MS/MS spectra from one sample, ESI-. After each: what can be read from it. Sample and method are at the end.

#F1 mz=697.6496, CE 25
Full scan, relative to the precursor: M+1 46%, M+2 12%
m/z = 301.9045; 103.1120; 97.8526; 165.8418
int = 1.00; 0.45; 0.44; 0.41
Likely inorganic or metal-containing ion. tR 15.9 min.

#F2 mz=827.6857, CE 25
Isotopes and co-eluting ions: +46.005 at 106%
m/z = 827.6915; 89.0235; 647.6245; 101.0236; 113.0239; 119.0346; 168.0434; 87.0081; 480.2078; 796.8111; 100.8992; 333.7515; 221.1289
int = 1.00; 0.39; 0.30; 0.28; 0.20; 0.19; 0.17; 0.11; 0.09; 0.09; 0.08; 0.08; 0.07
Tentative composition C48H94N2O6P-. What was isolated is the M+2 isotope of that ion. tR 13.9 min.

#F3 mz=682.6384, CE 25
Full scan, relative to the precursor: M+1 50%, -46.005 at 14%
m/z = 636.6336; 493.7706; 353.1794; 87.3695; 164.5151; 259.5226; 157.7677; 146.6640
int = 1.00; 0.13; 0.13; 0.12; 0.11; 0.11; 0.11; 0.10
label = C41H82NO3- (CH2O2 lost); -; -; -; -; -; -; -
The ion is C42H84NO5-. Class: Sphingolipids. tR 15.1 min.

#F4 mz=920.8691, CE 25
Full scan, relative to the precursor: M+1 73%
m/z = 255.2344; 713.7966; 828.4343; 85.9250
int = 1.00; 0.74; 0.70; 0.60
Tentative composition C58H114NO6-. tR 17.9 min.

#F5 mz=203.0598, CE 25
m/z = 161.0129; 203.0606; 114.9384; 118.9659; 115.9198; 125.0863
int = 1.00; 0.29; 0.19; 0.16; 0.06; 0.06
Mass differences fit C3H6 to 161.0129. Ranked ion formulas (unconfirmed): C8H12ClN2O2- (60% of fragment height). tR 13.9 min.

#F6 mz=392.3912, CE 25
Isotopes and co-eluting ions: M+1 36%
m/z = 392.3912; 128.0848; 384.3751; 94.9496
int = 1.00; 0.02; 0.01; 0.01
The ion is C26H50NO-. Possibly formed in the source. tR 15.1 min.

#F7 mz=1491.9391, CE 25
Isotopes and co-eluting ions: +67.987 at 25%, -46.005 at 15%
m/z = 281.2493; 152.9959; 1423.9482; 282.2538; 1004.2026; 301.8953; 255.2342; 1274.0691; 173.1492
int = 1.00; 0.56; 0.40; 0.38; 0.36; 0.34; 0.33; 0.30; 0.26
label = C18H33O2-; C3H6O5P-; -; -; -; -; C16H31O2-; -; -
Tentative composition C85H137O17P2-. tR 16.9 min.

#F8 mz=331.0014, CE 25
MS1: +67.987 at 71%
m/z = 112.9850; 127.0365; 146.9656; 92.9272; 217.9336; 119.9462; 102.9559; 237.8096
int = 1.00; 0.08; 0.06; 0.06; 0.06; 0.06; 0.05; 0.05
Likely inorganic or metal-containing ion. tR 21.0 min.

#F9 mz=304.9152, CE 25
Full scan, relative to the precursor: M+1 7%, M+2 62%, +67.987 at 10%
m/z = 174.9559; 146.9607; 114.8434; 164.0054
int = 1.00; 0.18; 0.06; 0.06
Likely inorganic or metal-containing ion. tR 17.6 min.

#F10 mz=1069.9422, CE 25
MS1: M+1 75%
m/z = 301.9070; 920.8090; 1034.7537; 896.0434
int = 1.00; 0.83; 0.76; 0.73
Tentative composition C68H125O8-. Some main peaks are unassigned, so the spectrum may be mixed. tR 18.7 min.

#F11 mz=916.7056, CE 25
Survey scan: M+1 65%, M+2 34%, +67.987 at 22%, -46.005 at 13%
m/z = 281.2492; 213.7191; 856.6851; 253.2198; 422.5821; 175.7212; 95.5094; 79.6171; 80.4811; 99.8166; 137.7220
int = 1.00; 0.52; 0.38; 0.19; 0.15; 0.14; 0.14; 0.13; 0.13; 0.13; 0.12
The ion is C51H99NO10P-. tR 15.3 min.

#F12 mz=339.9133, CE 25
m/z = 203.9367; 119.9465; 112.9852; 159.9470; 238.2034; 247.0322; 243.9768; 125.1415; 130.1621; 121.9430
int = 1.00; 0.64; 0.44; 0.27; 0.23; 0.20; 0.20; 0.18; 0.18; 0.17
Likely inorganic or metal-containing ion. The spectrum may be mixed. tR 19.7 min.

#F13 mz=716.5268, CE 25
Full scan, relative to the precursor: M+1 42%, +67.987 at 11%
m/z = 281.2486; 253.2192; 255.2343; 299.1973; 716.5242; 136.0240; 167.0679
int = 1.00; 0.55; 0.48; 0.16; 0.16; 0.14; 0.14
label = C18H33O2-; -; C16H31O2-; -; C39H75NO8P- (precursor); -; -
C39H75NO8P-; most likely C39H76NO8P as [M-H]-. No structure assigned. Class: Glycerophospholipids. tR 18.0 min.

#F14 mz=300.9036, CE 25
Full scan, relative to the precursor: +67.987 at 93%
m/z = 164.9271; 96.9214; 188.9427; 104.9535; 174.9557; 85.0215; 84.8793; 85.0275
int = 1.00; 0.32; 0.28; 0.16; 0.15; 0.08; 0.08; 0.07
Likely inorganic or metal-containing ion. tR 19.4 min.

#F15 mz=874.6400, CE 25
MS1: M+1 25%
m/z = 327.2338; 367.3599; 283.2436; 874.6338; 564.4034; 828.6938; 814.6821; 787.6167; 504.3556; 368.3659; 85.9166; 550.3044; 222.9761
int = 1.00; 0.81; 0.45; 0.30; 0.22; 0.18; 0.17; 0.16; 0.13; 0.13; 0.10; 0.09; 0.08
A weak lead: PS 42:1, C48H92NO10P, [M-H]-. What was isolated is the M+2 isotope of that ion. tR 13.9 min.

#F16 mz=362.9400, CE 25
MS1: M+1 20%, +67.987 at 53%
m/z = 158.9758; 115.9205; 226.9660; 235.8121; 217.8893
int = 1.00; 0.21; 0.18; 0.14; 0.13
Likely inorganic or metal-containing ion. tR 19.5 min.

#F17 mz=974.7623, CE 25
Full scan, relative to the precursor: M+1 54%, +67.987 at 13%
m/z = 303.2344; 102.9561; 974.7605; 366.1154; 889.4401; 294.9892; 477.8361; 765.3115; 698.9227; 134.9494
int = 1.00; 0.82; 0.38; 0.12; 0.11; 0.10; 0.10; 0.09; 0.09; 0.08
Tentative composition C58H105NO8P-. tR 14.8 min.

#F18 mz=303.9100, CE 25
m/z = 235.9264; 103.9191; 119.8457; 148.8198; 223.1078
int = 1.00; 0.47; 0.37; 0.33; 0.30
Likely inorganic or metal-containing ion. tR 17.2 min.

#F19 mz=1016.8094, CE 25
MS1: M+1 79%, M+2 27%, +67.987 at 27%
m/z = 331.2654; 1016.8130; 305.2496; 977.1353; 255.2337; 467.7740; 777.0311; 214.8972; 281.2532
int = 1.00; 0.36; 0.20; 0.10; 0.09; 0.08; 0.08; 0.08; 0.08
label = C22H35O2-; C61H111NO8P- (precursor); C20H33O2-; -; C16H31O2-; -; -; -; -
Tentative composition C61H111NO8P-. tR 15.7 min.
Ranked candidates for C61H112NO8P [M-H]-: 0.07 CCCCCC=CCC=CCC=CCC=CCCCCCC(=O)OC(COC=CCCCCCCCCCCCCCCCC)COP(=O)(O)OCCNC(=O)CCCCCCCCCCCCCCC; 0.06 CCCCCC=CCC=CCC=CCC=CCCCCCC(=O)OC(COC=CCCCCCCCCCCCCCC)COP(=O)(O)OCCNC(=O)CCCCCCCCCCCCCCCCC; 0.06 CCCCCC=CCC=CCC=CCC=CCCCCCC(=O)OC(COC=CCCCCCCCCCCCCCCCCCCCC)COP(=O)(O)OCCNC(=O)CCCCCCCCCCC; 0.05 CCCCCC=CCC=CCC=CCC=CCCCCCC(=O)OC(COC=CCCCCCCCCCCCCCCCCCC)COP(=O)(O)OCCNC(=O)CCCCCCCCCCCCC; 0.04 CCCCCC=CCC=CCC=CCC=CCCCCCC(=O)OC(COC=CCCCCCCCCCCCCCCCCCCCCCC)COP(=O)(O)OCCNC(=O)CCCCCCCCC; 0.72 other

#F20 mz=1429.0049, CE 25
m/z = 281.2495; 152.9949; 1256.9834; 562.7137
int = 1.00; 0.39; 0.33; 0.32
Probably CL 70:4, C79H146O17P2, as [M-H]-. What was isolated is the M+1 isotope of that ion. tR 18.3 min.

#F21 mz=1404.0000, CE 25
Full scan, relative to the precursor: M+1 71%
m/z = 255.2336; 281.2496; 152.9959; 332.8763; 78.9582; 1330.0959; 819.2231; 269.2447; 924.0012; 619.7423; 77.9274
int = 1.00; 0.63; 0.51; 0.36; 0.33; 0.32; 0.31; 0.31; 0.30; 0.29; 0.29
Tentative composition C77H145O17P2-. tR 18.0 min.

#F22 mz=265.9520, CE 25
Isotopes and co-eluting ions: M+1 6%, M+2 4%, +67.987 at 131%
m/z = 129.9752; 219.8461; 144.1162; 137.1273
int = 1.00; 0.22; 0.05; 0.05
Likely inorganic or metal-containing ion. tR 19.7 min.

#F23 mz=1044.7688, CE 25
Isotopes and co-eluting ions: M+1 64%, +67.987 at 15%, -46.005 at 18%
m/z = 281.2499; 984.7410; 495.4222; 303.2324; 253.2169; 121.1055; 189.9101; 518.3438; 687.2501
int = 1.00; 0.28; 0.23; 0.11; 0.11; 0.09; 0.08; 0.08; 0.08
label = C18H33O2-; -; C34H55O2-; -; -; -; -; C37H44NO-; -
Tentative composition C61H107NO10P-. tR 14.4 min.

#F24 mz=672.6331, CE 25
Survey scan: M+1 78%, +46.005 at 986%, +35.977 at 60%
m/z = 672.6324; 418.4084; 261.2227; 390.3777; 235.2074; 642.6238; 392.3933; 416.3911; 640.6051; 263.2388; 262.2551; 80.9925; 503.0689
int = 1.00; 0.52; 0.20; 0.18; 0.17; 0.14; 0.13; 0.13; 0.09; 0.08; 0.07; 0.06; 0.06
The ion is C44H82NO3-. tR 14.2 min.

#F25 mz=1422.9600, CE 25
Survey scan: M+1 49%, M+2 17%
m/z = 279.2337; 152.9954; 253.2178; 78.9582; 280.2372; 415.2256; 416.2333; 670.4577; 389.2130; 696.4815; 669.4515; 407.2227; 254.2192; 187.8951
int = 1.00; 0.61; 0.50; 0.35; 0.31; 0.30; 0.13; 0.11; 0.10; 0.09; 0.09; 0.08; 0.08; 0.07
Tentative composition C79H139O17P2-. Class: Glycerophospholipids. What was isolated is the M+1 isotope of that ion. tR 15.6 min.

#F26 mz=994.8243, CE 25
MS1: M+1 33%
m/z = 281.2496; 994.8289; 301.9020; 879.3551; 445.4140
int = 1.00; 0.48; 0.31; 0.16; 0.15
label = C18H33O2-; C59H113NO8P- (precursor); -; -; -
Tentative composition C59H113NO8P-. tR 16.4 min.

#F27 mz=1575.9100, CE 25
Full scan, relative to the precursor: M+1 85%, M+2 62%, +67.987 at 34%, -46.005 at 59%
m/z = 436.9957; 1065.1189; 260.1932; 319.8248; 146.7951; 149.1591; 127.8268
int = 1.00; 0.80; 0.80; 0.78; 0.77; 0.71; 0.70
Tentative composition C80H135O30-. Some main peaks are unassigned, so the spectrum may be mixed. tR 16.1 min.

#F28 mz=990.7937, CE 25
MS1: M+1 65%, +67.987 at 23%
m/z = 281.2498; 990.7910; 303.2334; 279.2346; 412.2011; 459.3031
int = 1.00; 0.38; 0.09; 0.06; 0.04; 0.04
label = C18H33O2-; C59H109NO8P- (precursor); C20H31O2-; C18H31O2-; -; -
C59H109NO8P-; most likely C59H110NO8P as [M-H]-. No structure assigned. Class: Glycerophospholipids. tR 15.3 min.

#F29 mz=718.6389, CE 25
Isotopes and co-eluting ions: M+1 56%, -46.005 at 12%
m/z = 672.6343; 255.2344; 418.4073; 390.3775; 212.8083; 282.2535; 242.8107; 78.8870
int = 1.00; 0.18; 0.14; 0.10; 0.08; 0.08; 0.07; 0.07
The ion is C45H84NO5-. tR 14.3 min.

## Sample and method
Organism or sample type: Homo sapiens
MS platform: ABI Sciex 6600 TripleTOF
Study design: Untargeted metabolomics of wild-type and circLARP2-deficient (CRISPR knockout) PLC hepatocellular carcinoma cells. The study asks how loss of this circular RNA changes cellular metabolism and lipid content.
Sample: genotype: wild type; material: Cultured cells; strain: PLC/PRF/5 (PLC) hepatocellular carcinoma cell line; chromatography: HILIC; ACQUITY UPLC BEH Amide (100 x 2.1mm,1.7um)
Data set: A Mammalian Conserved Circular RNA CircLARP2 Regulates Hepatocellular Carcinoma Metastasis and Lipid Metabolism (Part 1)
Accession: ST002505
